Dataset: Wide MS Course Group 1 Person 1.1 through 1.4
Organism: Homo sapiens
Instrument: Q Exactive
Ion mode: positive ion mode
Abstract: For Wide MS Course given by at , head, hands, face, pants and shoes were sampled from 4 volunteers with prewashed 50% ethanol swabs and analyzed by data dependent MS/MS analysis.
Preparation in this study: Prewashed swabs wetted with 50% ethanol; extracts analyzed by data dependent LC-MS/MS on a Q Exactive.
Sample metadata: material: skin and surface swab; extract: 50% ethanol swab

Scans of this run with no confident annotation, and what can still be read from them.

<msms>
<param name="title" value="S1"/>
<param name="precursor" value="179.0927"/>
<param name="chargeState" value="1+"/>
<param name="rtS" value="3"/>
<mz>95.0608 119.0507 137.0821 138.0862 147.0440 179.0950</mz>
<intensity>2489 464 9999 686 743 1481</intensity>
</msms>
C8H11N4O+; most likely C8H10N4O as [M+H]+. No structure assigned. A better scan would help confirm this. (p = 0.85).
Peak formulas, by exact mass: m/z 95.0608 C5H7N2+ (loss of C3H4N2O); m/z 137.0821 C6H9N4+ (loss of C2H2O); m/z 179.0950 C8H11N4O+ (precursor)

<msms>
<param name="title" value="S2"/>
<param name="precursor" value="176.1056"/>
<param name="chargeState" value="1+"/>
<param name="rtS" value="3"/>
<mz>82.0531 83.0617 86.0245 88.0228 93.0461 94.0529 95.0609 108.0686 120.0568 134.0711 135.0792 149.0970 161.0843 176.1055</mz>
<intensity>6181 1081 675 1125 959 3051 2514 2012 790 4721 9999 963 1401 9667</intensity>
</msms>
Ion formula probably C9H15NNaO+. Another ion of the same compound would help confirm this.

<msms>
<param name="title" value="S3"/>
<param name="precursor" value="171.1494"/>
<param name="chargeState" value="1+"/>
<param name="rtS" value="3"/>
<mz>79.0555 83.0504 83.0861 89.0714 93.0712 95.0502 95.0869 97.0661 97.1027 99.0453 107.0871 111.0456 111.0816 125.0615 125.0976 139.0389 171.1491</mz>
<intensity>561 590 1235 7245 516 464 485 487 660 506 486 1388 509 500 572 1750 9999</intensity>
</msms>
C9H19N2O+; most likely C9H18N2O as [M+H]+. No structure assigned. (p = 0.90).
Candidates for C9H18N2O [M+H]+, with the chance of each: 25% 3-Cyclohexyl-1,1-dimethylurea, CN(C)C(=O)NC1CCCCC1; 5% 1-Cyclohexyl-3-ethylurea, CCNC(=O)NC1CCCCC1; 70% not listed
Peak formulas, by exact mass: m/z 83.0861 C6H11+ (loss of C3H8N2O); m/z 89.0714 C3H9N2O+ (loss of C6H10); m/z 171.1491 C9H19N2O+ (precursor)

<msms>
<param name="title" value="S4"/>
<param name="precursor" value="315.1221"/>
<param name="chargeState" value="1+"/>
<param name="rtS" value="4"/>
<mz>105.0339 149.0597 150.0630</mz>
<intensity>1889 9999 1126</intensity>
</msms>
Tentatively Diethylene glycol dibenzoate, O=C(OCCOCCOC(=O)c1ccccc1)c1ccccc1 (C18H18O5, [M+H]+). (p = 0.52).
Candidates for C18H18O5 [M+H]+, with the chance of each: 52% Diethylene glycol dibenzoate, O=C(OCCOCCOC(=O)c1ccccc1)c1ccccc1; 48% not listed
Peak formulas, by exact mass: m/z 105.0339 C7H5O+; m/z 149.0597 C9H9O2+

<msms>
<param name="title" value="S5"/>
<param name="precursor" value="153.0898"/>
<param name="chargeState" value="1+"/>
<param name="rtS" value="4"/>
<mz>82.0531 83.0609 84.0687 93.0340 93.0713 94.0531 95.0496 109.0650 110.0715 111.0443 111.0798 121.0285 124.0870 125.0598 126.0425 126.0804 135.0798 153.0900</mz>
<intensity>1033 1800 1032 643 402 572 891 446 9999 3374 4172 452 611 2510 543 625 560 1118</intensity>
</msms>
Precursor loses C2H4 to 125.0598, C2H2O to 111.0798. Low-mass fragments fit 124.0870 C6H10N3+, 111.0443 C6H7O2+, 95.0496 C6H7O+, 93.0340 C6H5O+, 83.0609 C4H7N2+.

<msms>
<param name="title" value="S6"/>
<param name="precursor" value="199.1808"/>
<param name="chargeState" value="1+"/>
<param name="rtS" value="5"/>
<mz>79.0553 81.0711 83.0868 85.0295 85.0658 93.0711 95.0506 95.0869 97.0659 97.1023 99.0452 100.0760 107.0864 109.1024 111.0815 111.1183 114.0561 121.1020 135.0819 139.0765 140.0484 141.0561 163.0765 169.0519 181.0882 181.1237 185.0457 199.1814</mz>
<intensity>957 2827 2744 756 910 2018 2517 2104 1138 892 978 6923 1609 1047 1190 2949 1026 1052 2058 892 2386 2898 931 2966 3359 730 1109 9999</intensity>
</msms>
Ion formula probably C11H23N2O+. Another ion of the same compound would help confirm this.

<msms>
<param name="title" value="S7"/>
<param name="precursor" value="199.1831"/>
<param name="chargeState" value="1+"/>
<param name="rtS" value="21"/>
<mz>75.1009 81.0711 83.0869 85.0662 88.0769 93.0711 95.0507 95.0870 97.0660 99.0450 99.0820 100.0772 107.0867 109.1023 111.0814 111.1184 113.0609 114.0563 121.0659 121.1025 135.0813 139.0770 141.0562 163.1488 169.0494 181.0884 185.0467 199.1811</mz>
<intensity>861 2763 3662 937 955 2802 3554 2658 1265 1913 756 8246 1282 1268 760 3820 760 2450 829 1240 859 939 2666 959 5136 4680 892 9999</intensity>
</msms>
Low-mass fragments fit 111.0814 C7H11O+.

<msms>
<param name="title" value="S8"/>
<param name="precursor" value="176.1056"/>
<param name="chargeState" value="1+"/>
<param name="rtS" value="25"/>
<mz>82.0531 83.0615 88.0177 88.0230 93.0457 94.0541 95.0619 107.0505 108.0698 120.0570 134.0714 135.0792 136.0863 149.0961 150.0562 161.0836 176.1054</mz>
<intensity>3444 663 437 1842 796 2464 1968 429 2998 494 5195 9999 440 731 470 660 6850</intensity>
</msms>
Ion formula probably C9H15NNaO+. Another ion of the same compound would help confirm this.

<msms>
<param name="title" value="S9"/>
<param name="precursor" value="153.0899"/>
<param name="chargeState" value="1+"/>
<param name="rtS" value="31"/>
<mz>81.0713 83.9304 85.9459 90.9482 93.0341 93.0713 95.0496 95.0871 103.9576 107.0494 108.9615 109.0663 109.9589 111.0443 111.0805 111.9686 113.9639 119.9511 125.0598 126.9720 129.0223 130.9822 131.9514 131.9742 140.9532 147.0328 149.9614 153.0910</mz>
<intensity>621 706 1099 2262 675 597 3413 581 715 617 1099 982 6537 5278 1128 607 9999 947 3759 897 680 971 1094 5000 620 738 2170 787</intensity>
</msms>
Reads as inorganic or metal-containing ion. A better scan would help confirm this. (p = 0.78)

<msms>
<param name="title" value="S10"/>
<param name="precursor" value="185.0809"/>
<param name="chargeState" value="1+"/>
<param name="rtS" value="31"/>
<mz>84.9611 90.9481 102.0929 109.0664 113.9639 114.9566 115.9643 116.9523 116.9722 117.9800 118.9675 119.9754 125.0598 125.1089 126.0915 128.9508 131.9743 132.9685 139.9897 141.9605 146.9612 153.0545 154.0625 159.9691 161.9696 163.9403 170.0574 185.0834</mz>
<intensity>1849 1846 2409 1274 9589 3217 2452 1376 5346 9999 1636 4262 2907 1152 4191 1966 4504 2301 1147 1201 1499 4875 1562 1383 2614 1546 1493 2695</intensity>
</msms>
C9H13O4+; most likely C9H12O4 as [M+H]+. No structure assigned. Much of the strong signal is not assigned to this ion.

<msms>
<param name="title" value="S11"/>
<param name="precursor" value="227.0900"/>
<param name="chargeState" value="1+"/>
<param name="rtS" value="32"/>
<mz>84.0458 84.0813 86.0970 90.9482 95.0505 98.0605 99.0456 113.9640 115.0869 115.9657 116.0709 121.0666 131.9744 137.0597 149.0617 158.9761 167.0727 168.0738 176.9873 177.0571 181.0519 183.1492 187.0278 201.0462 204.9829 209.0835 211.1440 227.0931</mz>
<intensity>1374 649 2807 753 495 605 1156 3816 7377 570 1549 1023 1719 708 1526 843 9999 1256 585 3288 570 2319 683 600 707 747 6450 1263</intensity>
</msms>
Low-mass fragments fit 116.0709 C5H10NO2+, 115.0869 C5H11N2O+, 98.0605 C5H8NO+, 84.0813 C5H10N+.

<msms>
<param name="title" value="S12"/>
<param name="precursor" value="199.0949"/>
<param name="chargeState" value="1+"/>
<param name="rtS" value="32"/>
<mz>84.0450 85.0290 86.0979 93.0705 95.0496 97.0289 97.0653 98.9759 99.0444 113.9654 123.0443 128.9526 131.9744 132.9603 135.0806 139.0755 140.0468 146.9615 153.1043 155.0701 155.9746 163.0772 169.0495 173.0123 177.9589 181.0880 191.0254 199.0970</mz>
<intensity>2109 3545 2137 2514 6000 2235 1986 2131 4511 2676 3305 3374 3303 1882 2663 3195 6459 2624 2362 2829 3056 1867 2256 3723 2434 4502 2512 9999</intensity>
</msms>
Low-mass fragments fit 135.0806 C9H11O+, 123.0443 C7H7O2+, 99.0444 C5H7O2+.

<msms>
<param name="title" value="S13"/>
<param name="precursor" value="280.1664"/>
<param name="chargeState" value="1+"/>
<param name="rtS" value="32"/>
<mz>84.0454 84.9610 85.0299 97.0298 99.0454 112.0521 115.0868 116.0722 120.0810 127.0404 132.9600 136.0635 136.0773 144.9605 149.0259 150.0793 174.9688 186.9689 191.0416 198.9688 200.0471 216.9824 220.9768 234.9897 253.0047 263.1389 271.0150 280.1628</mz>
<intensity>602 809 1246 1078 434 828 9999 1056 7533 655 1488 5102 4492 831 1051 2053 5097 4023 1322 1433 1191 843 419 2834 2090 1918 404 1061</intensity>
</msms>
Ion formula probably C14H22N3O3+. (p = 0.63).
Peak formulas, by exact mass: m/z 84.0454 C4H6NO+; m/z 115.0868 C5H11N2O+; m/z 120.0810 C8H10N+; m/z 136.0635 C7H8N2O+•; m/z 150.0793 C8H10N2O+•; m/z 263.1389 C14H19N2O3+ (loss of NH3); m/z 280.1628 C14H22N3O3+ (precursor)

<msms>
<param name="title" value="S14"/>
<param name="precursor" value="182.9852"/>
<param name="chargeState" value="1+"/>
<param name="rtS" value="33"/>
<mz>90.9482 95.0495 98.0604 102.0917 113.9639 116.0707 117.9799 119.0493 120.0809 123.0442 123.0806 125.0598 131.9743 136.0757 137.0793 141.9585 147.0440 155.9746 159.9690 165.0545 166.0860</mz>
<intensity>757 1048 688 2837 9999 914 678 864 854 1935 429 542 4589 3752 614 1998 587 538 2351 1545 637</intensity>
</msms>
Likely iron adduct ion: FeC5H7N2O2+. (p = 0.77)

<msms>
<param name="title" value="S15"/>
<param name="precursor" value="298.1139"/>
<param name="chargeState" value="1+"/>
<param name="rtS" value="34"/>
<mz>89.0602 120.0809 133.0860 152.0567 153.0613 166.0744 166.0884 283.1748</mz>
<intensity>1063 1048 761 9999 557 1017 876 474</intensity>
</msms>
Ion formula probably C11H16N5O5+. (p = 0.65).
Peak formulas, by exact mass: m/z 89.0602 C4H9O2+; m/z 120.0809 C8H10N+; m/z 133.0860 C6H13O3+; m/z 152.0567 C5H6N5O+; m/z 166.0744 C8H10N2O2+•

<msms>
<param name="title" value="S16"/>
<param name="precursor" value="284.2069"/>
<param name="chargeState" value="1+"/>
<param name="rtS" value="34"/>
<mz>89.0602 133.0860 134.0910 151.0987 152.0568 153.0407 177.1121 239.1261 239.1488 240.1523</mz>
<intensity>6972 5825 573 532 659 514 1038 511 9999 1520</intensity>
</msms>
Tentatively 3,6,9,12,15-Pentaoxaheptadecan-1-ol, CCOCCOCCOCCOCCOCCO (C12H26O6, [M+NH4]+). Class: Organooxygen compounds. (p = 0.54).
Candidates for C12H26O6 [M+NH4]+, with the chance of each: 54% 3,6,9,12,15-Pentaoxaheptadecan-1-ol, CCOCCOCCOCCOCCOCCO; 46% not listed
Peak formulas, by exact mass: m/z 89.0602 C4H9O2+; m/z 133.0860 C6H13O3+; m/z 239.1488 C10H23O6+ (loss of C2H7N)

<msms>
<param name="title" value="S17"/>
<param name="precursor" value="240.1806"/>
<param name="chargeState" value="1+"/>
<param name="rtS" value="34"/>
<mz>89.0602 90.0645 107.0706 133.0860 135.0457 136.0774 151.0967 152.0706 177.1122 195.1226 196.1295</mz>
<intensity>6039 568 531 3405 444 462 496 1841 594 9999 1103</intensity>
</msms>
Likely 3,6,9,12-Tetraoxatetradecan-1-ol, CCOCCOCCOCCOCCO (C10H22O5, [M+NH4]+). Class: Organooxygen compounds. (p = 0.72).
Candidates for C10H22O5 [M+NH4]+, with the chance of each: 72% 3,6,9,12-Tetraoxatetradecan-1-ol, CCOCCOCCOCCOCCO; 28% not listed
Peak formulas, by exact mass: m/z 89.0602 C4H9O2+; m/z 107.0706 C4H11O3+ (piece *OCCOCCO); m/z 151.0967 C6H15O4+ (piece *OCCOCCOCCO); m/z 177.1122 C8H17O4+ (loss of C2H9NO); m/z 195.1226 C8H19O5+ (loss of C2H7N)

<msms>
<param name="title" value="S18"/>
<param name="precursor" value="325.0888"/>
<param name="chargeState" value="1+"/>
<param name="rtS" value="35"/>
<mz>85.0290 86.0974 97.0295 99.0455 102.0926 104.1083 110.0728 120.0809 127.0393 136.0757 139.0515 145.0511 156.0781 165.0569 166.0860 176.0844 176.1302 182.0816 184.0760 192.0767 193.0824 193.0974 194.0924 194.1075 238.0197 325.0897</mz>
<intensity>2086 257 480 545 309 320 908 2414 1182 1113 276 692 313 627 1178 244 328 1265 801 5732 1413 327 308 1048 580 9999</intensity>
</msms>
Low-mass fragments fit 127.0393 C6H7O3+, 120.0809 C8H10N+, 85.0290 C4H5O2+.

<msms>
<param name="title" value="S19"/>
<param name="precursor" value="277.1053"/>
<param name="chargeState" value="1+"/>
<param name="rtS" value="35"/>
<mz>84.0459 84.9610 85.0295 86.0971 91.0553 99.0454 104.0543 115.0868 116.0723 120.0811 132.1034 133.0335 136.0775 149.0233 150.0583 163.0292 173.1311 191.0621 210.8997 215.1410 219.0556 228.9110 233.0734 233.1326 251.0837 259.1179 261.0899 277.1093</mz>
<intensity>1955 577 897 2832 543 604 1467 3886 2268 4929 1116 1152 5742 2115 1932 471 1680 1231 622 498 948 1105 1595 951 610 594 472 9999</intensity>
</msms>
Low-mass fragments fit 120.0811 C8H10N+, 115.0868 C5H11N2O+, 86.0971 C5H12N+.
